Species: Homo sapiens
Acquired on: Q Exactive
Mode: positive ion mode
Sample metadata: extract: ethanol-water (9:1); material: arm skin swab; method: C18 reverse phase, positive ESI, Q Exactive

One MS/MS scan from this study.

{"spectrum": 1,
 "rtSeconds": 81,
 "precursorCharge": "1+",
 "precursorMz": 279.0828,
 "peakList": [[57.0704, 4, "C4H9+"], [101.0596, 8, "C5H9O2+"], [125.0962, 7], [149.0234, 27, "C8H5O3+"], [181.1219, 8], [183.0651, 4, "C9H11O4+"], [229.0375, 5], [233.0090, 4], [251.0201, 11], [279.0841, 100, "C12H16NaO6+ precursor"]]}
Assignment: C12H16NaO6+; most likely C12H16O6 as [M+Na]+. No structure assigned. This scan alone may not settle the call.
